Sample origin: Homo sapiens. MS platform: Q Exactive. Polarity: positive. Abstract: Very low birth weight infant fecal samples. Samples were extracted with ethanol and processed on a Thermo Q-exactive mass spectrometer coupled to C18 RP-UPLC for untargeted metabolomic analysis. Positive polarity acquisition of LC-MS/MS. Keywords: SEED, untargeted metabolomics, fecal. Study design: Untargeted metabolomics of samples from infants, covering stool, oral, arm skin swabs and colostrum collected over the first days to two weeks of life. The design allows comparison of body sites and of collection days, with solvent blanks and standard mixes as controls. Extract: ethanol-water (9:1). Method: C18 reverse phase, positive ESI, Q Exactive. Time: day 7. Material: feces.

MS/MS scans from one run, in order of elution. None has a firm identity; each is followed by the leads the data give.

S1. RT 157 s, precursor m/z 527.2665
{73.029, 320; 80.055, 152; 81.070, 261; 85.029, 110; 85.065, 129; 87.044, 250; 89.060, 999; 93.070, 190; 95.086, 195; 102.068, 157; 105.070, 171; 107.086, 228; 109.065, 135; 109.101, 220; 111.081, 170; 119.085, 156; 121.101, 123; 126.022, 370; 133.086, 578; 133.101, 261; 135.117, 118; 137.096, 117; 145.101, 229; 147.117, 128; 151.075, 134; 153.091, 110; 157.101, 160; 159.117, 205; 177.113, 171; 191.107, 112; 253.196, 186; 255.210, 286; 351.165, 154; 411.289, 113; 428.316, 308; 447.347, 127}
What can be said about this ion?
By mass alone: 159.117 C12H15+, 157.101 C12H13+, 147.117 C11H15+, 145.101 C11H13+, 135.117 C10H15+, 133.101 C10H13+, 121.101 C9H13+, 119.085 C9H11+, 109.101 C8H13+, 107.086 C8H11+, 105.070 C8H9+, 95.086 C7H11+, 93.070 C7H9+, 89.060 C4H9O2+, 87.044 C4H7O2+, 85.029 C4H5O2+, 81.070 C6H9+, 73.029 C3H5O2+. Commonly read as 89.060 (polyethylene glycol unit), though other structures fit. Candidate ion formulas, none certain: C27H45O6P2+ (score 0.08, explains 100%).

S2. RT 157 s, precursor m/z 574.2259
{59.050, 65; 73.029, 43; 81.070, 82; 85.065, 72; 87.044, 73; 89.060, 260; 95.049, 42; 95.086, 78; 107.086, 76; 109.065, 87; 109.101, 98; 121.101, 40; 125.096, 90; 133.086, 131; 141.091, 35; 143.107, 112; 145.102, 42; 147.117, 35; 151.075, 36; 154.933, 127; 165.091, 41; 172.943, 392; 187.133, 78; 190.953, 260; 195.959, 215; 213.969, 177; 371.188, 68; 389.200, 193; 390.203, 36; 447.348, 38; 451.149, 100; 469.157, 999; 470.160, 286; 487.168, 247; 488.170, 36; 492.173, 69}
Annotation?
By mass alone: 125.096 C8H13O+, 109.101 C8H13+, 107.086 C8H11+, 95.086 C7H11+, 89.060 C4H9O2+, 87.044 C4H7O2+, 85.065 C5H9O+, 81.070 C6H9+, 59.050 C3H7O+. Commonly read as 89.060 (polyethylene glycol unit), though other structures fit.

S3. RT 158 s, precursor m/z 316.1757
{71.049, 29; 99.044, 110 C5H7O2+; 105.034, 77 C7H5O+ benzoyl; 149.060, 999 C9H9O2+ (C6H17NO4 lost); 150.063, 102; 299.144, 20}
What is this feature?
[M+NH4]+ of C15H22O6, probably 2-[2-[2-(2-hydroxyethoxy)ethoxy]ethoxy]ethyl benzoate, O=C(OCCOCCOCCOCCO)c1ccccc1.
Structure candidates for C15H22O6 [M+NH4]+, most likely first: 0.74 2-[2-[2-(2-hydroxyethoxy)ethoxy]ethoxy]ethyl benzoate, O=C(OCCOCCOCCOCCO)c1ccccc1; 0.26 other

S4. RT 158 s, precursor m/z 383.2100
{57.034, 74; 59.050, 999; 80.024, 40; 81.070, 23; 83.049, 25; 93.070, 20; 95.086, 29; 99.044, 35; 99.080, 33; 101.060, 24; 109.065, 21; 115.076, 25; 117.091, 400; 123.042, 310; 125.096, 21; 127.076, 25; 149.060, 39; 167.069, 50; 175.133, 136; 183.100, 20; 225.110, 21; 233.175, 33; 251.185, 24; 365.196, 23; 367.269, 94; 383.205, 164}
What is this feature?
By mass alone: 59.050 C3H7O+, 57.034 C3H5O+.

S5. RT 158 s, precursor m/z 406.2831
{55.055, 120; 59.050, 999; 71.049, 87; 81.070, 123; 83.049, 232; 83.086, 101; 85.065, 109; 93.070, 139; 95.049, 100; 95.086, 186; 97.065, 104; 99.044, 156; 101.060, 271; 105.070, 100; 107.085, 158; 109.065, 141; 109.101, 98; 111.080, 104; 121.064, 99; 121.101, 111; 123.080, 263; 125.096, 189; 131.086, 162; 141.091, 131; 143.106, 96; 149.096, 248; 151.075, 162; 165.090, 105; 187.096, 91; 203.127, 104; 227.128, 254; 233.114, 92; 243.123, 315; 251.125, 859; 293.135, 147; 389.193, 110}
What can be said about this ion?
By mass alone: 131.086 C10H11+, 125.096 C8H13O+, 121.101 C9H13+, 109.101 C8H13+, 107.085 C8H11+, 105.070 C8H9+, 95.086 C7H11+, 93.070 C7H9+, 83.086 C6H11+, 83.049 C5H7O+, 81.070 C6H9+, 71.049 C4H7O+, 59.050 C3H7O+, 55.055 C4H7+.

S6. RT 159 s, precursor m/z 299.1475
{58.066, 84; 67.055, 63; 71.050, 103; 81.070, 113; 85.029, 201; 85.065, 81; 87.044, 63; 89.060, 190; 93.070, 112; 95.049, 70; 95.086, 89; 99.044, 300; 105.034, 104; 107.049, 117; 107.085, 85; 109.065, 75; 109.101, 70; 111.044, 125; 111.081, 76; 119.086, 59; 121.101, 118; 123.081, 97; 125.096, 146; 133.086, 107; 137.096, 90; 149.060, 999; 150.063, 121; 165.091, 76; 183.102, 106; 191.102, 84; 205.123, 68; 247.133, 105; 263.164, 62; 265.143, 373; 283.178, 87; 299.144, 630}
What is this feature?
By mass alone: 121.101 C9H13+, 119.086 C9H11+, 111.081 C7H11O+, 109.101 C8H13+, 109.065 C7H9O+, 107.085 C8H11+, 95.086 C7H11+, 93.070 C7H9+, 89.060 C4H9O2+, 87.044 C4H7O2+, 85.029 C4H5O2+, 81.070 C6H9+, 71.050 C4H7O+, 67.055 C5H7+, 58.066 C3H8N+. Commonly read as 89.060 (polyethylene glycol unit), though other structures fit. Candidate ion formulas, none certain: C15H23O6+ (score 0.28, explains 96%).

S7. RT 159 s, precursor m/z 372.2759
{81.070, 209 C6H9+; 83.086, 184 C6H11+; 89.060, 250; 93.070, 190 C7H9+; 95.086, 204 C7H11+; 97.065, 157 C6H9O+; 99.044, 534 C5H7O2+; 107.086, 224 C8H11+; 109.065, 166 C7H9O+; 109.102, 156 C8H13+; 111.044, 175 C6H7O2+; 119.086, 183 C9H11+; 121.101, 165 C9H13+; 123.081, 218 C8H11O+; 125.096, 356 C8H13O+; 127.075, 186 C7H11O2+; 133.101, 217 C10H13+; 135.081, 397 C9H11O+; 137.097, 163 C9H13O+; 143.070, 189 C7H11O3+; 143.106, 195 C8H15O2+; 145.101, 244 C11H13+; 147.117, 399 C11H15+; 149.060, 253 C9H9O2+; 153.091, 169 C9H13O2+; 157.101, 193 C12H13+; 171.117, 162 C13H15+; 215.144, 267; 217.123, 329; 233.153, 162; 235.133, 200; 273.184, 772 C18H25O2+ (C2H13NO3 lost); 274.188, 217; 291.195, 999 C18H27O3+ (C2H11NO2 lost); 292.198, 190; 309.205, 162 C18H29O4+ (C2H9NO lost)}
Which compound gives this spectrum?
Best ion formula, uncertain: C20H38NO5+.

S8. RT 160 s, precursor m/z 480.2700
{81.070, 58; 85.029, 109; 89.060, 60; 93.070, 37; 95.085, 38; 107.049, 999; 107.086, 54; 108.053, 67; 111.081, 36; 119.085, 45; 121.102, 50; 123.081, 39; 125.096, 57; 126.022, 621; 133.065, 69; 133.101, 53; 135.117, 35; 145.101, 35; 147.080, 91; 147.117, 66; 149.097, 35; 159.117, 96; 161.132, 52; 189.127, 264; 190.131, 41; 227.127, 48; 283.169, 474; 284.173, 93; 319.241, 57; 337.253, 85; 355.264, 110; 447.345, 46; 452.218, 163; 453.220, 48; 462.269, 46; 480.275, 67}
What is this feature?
By mass alone: 161.132 C12H17+, 159.117 C12H15+, 147.117 C11H15+, 133.101 C10H13+, 121.102 C9H13+, 107.086 C8H11+, 89.060 C4H9O2+, 85.029 C4H5O2+, 81.070 C6H9+. Candidate ion formulas, none certain: C24H38N3O7+ (score 0.11, explains 91%).
